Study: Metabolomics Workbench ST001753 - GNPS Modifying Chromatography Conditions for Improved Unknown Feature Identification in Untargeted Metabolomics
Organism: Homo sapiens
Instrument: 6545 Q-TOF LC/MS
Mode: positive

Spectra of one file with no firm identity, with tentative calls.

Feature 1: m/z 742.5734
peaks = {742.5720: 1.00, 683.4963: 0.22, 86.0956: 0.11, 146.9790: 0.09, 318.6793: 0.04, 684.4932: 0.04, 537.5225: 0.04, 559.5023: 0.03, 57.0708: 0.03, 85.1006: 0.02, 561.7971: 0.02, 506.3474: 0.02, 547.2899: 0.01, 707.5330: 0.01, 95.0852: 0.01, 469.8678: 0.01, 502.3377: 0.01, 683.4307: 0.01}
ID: Precursor loses C3H9N to 683.4963. Low-mass fragments fit 95.0852 C7H11+, 86.0956 C5H12N+, 85.1006 C6H13+. Possible markers: 86.0956 (leucine or isoleucine immonium). No formula scored well. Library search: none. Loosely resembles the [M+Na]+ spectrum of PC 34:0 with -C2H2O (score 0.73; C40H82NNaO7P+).

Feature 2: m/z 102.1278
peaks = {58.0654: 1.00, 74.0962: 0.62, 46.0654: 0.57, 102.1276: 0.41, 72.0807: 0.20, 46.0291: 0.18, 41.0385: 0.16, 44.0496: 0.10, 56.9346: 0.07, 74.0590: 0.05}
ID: [M+H]+ of C6H15N, probably Triethylamine, CCN(CC)CC. Likely class: Organonitrogen compounds. Confidence 0.80.
Peaks:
41.0385 = C3H5+
44.0496 = C2H6N+
46.0654 = C2H8N+
58.0654 = C3H8N+
72.0807 = C4H10N+
74.0962 = C4H12N+
102.1276 = precursor
Ranked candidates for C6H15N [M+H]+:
Triethylamine, CCN(CC)CC 0.80
none of these 0.20

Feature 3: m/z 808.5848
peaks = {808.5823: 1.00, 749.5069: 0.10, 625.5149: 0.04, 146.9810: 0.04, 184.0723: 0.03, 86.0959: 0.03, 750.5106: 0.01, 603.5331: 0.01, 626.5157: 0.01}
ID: Ion formula C44H84NNaO8P+; adduct and structure open. Likely class: Glycerophospholipids. Confidence 0.95.
Peaks:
86.0959 = C5H12N+
146.9810 = C2H5NaO4P+
749.5069 = C41H75NaO8P+
808.5823 = precursor

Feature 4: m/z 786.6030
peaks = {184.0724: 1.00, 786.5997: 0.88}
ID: Ion formula probably C44H85NO8P+. Likely class: Glycerophospholipids. Confidence 0.87.
Peaks:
184.0724 = C5H15NO4P+
786.5997 = precursor

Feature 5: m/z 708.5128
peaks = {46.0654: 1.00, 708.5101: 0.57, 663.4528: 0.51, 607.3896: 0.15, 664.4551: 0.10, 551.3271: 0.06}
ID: Precursor loses C2H7N to 663.4528. Low-mass fragments fit 46.0654 C2H8N+. No formula scored well. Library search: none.

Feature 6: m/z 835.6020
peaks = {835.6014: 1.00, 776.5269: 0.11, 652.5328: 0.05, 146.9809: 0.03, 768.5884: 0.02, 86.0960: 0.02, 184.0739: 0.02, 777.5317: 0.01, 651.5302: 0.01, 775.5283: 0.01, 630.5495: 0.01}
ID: Precursor loses C3H9N to 776.5269. Low-mass fragments fit 86.0960 C5H12N+. No formula scored well. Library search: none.

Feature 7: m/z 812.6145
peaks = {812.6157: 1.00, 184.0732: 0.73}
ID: Ion C46H87NO8P+, likely [M+H]+ of C46H86NO8P; structure open. Likely class: Glycerophospholipids. Confidence 0.89.
Peaks:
184.0732 = C5H15NO4P+
812.6157 = precursor

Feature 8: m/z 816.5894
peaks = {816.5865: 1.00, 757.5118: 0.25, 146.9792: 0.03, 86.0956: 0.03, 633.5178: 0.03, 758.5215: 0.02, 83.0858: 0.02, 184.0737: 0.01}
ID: Ion C46H84NNaO7P+, likely [M+Na]+ of C46H84NO7P; structure open. Confidence 0.84.
Peaks:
83.0858 = C6H11+
86.0956 = C5H12N+
757.5118 = C43H75NaO7P+
816.5865 = precursor

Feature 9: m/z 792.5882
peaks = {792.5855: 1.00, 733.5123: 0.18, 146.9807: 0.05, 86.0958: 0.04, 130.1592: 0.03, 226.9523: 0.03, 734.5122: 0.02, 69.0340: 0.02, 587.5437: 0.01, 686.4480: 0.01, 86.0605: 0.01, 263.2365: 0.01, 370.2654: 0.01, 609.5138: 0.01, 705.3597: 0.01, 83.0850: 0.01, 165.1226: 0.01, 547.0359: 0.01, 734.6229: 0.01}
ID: Precursor loses C3H9N to 733.5123. Low-mass fragments fit 130.1592 C8H20N+, 86.0958 C5H12N+, 86.0605 C4H8NO+, 69.0340 C4H5O+. Possible markers: 86.0958 (leucine or isoleucine immonium). No formula scored well. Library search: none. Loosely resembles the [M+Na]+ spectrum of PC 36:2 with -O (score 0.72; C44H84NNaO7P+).

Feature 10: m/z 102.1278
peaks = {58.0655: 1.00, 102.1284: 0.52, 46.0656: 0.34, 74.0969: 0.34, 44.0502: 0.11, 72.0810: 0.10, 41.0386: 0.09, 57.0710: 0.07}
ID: [M+H]+ of C6H15N, probably Triethylamine, CCN(CC)CC. Likely class: Organonitrogen compounds. Confidence 0.80.
Peaks:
41.0386 = C3H5+
44.0502 = C2H6N+
46.0656 = C2H8N+
58.0655 = C3H8N+
72.0810 = C4H10N+
74.0969 = C4H12N+
102.1284 = precursor
Ranked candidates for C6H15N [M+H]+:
Triethylamine, CCN(CC)CC 0.80
none of these 0.20

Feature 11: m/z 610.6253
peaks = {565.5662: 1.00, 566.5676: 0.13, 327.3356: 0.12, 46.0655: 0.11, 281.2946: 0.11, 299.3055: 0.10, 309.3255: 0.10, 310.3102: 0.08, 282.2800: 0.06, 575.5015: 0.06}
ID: Precursor loses C2H7N to 565.5662. Tentative formulas, best first: C38H80N3O2+ (score 0.52, explains 79%). If right, neutral C38H79N3O2, [M+H]+. Under C38H80N3O2+: main product ions: 565.5662 C36H73N2O2+, 327.3356 C20H43N2O+, 310.3102 C20H40NO+, 309.3255 C20H41N2+, 299.3055 C18H39N2O+, 282.2800 C18H36NO+, 281.2946 C18H37N2+, 46.0655 C2H8N+. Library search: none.

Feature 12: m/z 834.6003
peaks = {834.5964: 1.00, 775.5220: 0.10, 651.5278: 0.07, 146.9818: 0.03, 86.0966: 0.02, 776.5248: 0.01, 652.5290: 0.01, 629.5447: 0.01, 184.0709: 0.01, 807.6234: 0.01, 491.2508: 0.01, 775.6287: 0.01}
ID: Ion formula probably C46H86NNaO8P+. Likely class: Glycerophospholipids. Confidence 0.59.
Peaks:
86.0966 = C5H12N+
146.9818 = C2H5NaO4P+
491.2508 = C25H41NaO6P+
629.5447 = C39H74NaO4+
775.5220 = C43H77NaO8P+
834.5964 = precursor

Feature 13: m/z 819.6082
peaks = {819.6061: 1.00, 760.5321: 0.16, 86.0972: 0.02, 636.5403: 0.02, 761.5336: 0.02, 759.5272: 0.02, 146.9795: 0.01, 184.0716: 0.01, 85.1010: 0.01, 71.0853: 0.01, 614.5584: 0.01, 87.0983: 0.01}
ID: Precursor loses C3H9N to 760.5321. Low-mass fragments fit 86.0972 C5H12N+, 85.1010 C6H13+. No formula scored well. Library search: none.

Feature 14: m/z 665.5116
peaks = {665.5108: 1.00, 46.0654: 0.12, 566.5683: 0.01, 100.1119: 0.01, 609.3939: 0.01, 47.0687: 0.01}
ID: Low-mass fragments fit 100.1119 C6H14N+, 46.0654 C2H8N+. No formula scored well. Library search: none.

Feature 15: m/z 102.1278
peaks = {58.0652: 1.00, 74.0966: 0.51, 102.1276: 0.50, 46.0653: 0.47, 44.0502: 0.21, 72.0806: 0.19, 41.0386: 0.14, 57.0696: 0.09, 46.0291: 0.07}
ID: [M+H]+ of C6H15N, probably Triethylamine, CCN(CC)CC. Confidence 0.80.
Peaks:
41.0386 = C3H5+
44.0502 = C2H6N+
46.0653 = C2H8N+
57.0696 = C4H9+
58.0652 = C3H8N+
72.0806 = C4H10N+
74.0966 = C4H12N+
102.1276 = precursor
Ranked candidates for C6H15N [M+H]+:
Triethylamine, CCN(CC)CC 0.80
none of these 0.20

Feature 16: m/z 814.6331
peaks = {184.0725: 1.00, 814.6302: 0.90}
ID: Ion C46H89NO8P+, likely [M+H]+ of C46H88NO8P; structure open. Likely class: Glycerophospholipids. Confidence 0.93.
Peaks:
184.0725 = C5H15NO4P+
814.6302 = precursor

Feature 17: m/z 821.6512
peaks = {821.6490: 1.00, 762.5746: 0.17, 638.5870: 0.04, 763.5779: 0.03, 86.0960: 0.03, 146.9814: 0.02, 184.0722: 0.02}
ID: Probably SM 41:2;O2, C46H91N2O6P, as [M+Na]+. Confidence 0.81.
Peaks:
86.0960 = C5H12N+
146.9814 = C2H5NaO4P+
762.5746 = C43H82NNaO6P+
821.6490 = precursor

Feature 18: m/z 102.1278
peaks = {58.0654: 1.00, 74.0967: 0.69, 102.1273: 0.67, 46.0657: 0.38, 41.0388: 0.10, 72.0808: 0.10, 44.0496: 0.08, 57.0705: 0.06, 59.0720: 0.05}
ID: [M+H]+ of C6H15N, probably Triethylamine, CCN(CC)CC. Likely class: Organonitrogen compounds. Confidence 0.80.
Peaks:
41.0388 = C3H5+
44.0496 = C2H6N+
46.0657 = C2H8N+
57.0705 = C4H9+
58.0654 = C3H8N+
72.0808 = C4H10N+
74.0967 = C4H12N+
102.1273 = precursor
Ranked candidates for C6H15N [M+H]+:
Triethylamine, CCN(CC)CC 0.80
none of these 0.20

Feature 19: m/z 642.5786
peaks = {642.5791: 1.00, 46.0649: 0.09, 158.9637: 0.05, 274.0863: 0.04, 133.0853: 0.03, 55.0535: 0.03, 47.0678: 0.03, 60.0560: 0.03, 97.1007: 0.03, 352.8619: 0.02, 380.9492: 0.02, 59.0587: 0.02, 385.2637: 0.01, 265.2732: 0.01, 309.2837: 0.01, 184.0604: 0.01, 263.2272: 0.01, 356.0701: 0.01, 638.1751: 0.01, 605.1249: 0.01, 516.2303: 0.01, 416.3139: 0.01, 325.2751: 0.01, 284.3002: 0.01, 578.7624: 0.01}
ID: Low-mass fragments fit 97.1007 C7H13+, 55.0535 C4H7+, 46.0649 C2H8N+. No formula scored well. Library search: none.
